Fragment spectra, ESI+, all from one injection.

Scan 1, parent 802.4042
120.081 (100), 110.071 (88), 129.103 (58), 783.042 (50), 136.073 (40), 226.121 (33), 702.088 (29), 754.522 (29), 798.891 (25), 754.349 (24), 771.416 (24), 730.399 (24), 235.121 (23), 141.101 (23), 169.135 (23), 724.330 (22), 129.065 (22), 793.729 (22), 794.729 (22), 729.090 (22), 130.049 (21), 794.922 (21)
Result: Fragments with one fitting formula: 130.049 C5H8NO3+, 129.065 C5H9N2O2+, 120.081 C8H10N+, 110.071 C5H8N3+. Often a marker: 120.081 (phenylalanine immonium), 110.071 (histidine immonium); isomers are possible. Formula: undetermined. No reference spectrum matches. The spectrum may be mixed. Eluted at 617 s. Collision energy 15.

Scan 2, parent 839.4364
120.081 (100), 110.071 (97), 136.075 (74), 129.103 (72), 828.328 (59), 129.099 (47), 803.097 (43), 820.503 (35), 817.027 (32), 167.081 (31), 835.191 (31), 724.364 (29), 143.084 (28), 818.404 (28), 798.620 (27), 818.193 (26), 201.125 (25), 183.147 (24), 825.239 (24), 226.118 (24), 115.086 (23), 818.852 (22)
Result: Fragments with one fitting formula: 129.103 C6H13N2O+, 120.081 C8H10N+, 115.086 C5H11N2O+, 110.071 C5H8N3+. Often a marker: 120.081 (phenylalanine immonium), 110.071 (histidine immonium); isomers are possible. Formula: undetermined. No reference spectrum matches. The spectrum may be mixed. Eluted at 620 s. Collision energy 15.

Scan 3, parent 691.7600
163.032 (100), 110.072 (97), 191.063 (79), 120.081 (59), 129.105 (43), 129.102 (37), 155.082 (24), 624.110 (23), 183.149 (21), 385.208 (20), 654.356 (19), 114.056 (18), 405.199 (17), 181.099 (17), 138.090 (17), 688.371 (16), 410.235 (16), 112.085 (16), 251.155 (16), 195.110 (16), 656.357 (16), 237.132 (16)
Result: Fragments with one fitting formula: 155.082 C7H11N2O2+, 120.081 C8H10N+. Often a marker: 120.081 (phenylalanine immonium); isomers are possible. Formula: undetermined. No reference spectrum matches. The spectrum may be mixed. Eluted at 616 s. Collision energy 15.

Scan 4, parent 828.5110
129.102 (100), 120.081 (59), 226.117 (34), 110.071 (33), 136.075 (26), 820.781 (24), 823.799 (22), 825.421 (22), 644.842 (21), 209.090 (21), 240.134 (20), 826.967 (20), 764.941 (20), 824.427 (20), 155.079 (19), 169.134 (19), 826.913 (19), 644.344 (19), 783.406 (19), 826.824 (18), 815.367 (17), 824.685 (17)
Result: Fragments with one fitting formula: 169.134 C9H17N2O+, 129.102 C6H13N2O+, 120.081 C8H10N+. Often a marker: 120.081 (phenylalanine immonium); isomers are possible. Formula: undetermined. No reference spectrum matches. The spectrum may be mixed. Eluted at 607 s. Collision energy 15.

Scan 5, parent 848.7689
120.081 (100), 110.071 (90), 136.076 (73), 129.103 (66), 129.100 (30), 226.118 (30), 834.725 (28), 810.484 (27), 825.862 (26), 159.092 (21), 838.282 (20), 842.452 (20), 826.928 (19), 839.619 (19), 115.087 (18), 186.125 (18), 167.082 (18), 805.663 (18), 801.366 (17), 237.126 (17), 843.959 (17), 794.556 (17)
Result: Fragments with one fitting formula: 136.076 C8H10NO+, 129.103 C6H13N2O+, 120.081 C8H10N+, 115.087 C5H11N2O+, 110.071 C5H8N3+. Often a marker: 136.076 (tyrosine immonium), 120.081 (phenylalanine immonium), 110.071 (histidine immonium); isomers are possible. Formula: undetermined. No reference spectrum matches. The spectrum may be mixed. Eluted at 621 s. Collision energy 15.

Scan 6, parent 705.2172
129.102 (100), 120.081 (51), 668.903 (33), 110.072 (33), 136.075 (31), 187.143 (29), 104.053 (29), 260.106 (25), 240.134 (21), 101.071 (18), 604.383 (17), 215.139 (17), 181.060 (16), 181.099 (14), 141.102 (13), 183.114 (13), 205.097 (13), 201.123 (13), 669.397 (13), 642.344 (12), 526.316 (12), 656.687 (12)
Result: Fragments with one fitting formula: 120.081 C8H10N+, 101.071 C4H9N2O+. Often a marker: 120.081 (phenylalanine immonium); isomers are possible. Formula: undetermined. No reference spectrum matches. The spectrum may be mixed. Eluted at 602 s. Collision energy 15.

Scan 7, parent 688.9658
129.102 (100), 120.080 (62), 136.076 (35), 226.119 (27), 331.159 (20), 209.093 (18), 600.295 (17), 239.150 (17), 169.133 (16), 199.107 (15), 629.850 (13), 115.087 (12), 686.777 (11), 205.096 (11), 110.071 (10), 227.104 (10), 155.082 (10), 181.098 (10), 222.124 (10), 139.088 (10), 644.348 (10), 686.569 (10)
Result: Fragments with one fitting formula: 129.102 C6H13N2O+, 120.080 C8H10N+, 115.087 C5H11N2O+. Often a marker: 120.080 (phenylalanine immonium); isomers are possible. Formula: undetermined. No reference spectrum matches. The spectrum may be mixed. Eluted at 606 s. Collision energy 15.

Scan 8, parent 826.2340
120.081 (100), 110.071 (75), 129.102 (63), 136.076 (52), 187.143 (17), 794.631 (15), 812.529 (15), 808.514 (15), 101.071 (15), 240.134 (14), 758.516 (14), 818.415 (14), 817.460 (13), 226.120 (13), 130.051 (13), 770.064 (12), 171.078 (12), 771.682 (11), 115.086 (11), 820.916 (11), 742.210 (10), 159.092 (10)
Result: Fragments with one fitting formula: 159.092 C10H11N2+, 130.051 C5H8NO3+, 120.081 C8H10N+, 115.086 C5H11N2O+, 110.071 C5H8N3+, 101.071 C4H9N2O+. Often a marker: 120.081 (phenylalanine immonium), 110.071 (histidine immonium); isomers are possible. Formula: undetermined. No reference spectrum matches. The spectrum may be mixed. Eluted at 618 s. Collision energy 15.

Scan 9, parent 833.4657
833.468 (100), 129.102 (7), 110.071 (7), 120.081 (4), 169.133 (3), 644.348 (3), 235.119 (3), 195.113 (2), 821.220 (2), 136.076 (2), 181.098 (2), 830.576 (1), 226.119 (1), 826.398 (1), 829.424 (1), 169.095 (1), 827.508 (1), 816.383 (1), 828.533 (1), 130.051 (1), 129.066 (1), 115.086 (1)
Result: Fragments with one fitting formula: 136.076 C8H10NO+, 129.066 C5H9N2O2+, 120.081 C8H10N+, 115.086 C5H11N2O+. Often a marker: 136.076 (tyrosine immonium), 120.081 (phenylalanine immonium); isomers are possible. Formula: undetermined. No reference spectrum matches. The spectrum may be mixed. Eluted at 606 s. Collision energy 15.

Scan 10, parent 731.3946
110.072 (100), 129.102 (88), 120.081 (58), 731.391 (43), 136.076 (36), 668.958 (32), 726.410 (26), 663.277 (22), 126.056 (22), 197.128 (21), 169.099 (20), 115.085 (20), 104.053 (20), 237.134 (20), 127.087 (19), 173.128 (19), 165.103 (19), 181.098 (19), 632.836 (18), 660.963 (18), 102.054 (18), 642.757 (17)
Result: Fragments with one fitting formula: 127.087 C6H11N2O+, 126.056 C6H8NO2+, 120.081 C8H10N+. Often a marker: 120.081 (phenylalanine immonium); isomers are possible. Formula: undetermined. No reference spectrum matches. The spectrum may be mixed. Eluted at 613 s. Collision energy 15.

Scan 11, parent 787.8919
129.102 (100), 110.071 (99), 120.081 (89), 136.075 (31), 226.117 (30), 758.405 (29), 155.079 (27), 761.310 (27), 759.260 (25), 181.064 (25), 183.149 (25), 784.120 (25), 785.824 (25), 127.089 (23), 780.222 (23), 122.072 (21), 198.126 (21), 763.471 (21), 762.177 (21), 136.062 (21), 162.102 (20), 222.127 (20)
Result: Fragments with one fitting formula: 162.102 C9H12N3+, 120.081 C8H10N+, 110.071 C5H8N3+. Often a marker: 120.081 (phenylalanine immonium), 110.071 (histidine immonium); isomers are possible. Formula: undetermined. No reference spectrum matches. The spectrum may be mixed. Eluted at 613 s. Collision energy 15.

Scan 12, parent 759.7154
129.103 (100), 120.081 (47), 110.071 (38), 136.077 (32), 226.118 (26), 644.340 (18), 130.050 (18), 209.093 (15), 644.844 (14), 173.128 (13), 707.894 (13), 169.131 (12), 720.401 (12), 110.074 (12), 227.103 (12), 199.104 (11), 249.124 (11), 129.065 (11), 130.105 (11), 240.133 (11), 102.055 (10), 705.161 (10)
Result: Fragments with one fitting formula: 136.077 C8H10NO+, 130.050 C5H8NO3+, 129.103 C6H13N2O+, 129.065 C5H9N2O2+, 120.081 C8H10N+, 110.071 C5H8N3+, 102.055 C4H8NO2+. Often a marker: 136.077 (tyrosine immonium), 120.081 (phenylalanine immonium), 110.071 (histidine immonium); isomers are possible. Formula: undetermined. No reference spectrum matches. The spectrum may be mixed. Eluted at 608 s. Collision energy 15.

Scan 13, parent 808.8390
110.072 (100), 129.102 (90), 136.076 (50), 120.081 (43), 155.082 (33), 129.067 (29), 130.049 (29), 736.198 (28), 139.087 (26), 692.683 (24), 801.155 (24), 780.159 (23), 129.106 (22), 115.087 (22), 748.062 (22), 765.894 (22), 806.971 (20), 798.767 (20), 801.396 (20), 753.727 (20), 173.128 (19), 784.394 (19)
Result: Fragments with one fitting formula: 139.087 C7H11N2O+, 136.076 C8H10NO+, 130.049 C5H8NO3+, 120.081 C8H10N+, 115.087 C5H11N2O+. Often a marker: 136.076 (tyrosine immonium), 120.081 (phenylalanine immonium); isomers are possible. Formula: undetermined. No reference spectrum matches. The spectrum may be mixed. Eluted at 616 s. Collision energy 15.

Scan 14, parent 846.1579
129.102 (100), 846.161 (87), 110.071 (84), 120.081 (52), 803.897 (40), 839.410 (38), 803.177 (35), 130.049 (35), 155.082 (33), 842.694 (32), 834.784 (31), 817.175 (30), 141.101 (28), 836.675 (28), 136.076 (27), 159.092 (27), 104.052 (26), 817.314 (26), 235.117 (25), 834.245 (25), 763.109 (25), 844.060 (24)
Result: Fragments with one fitting formula: 159.092 C10H11N2+, 136.076 C8H10NO+, 120.081 C8H10N+, 110.071 C5H8N3+. Often a marker: 159.092 (tryptophan immonium), 136.076 (tyrosine immonium), 120.081 (phenylalanine immonium); isomers are possible. Formula: undetermined. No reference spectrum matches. The spectrum may be mixed. Eluted at 611 s. Collision energy 15.

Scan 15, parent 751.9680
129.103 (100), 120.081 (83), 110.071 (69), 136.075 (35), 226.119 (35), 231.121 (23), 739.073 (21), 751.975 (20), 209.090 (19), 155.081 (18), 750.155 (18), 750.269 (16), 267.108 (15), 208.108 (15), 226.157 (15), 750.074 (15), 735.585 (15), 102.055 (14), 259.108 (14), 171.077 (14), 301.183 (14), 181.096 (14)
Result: Fragments with one fitting formula: 129.103 C6H13N2O+, 120.081 C8H10N+, 110.071 C5H8N3+, 102.055 C4H8NO2+. Often a marker: 120.081 (phenylalanine immonium), 110.071 (histidine immonium); isomers are possible. Formula: undetermined. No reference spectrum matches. The spectrum may be mixed. Eluted at 610 s. Collision energy 15.

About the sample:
Acquired on: Waters SYNAPT G2-S
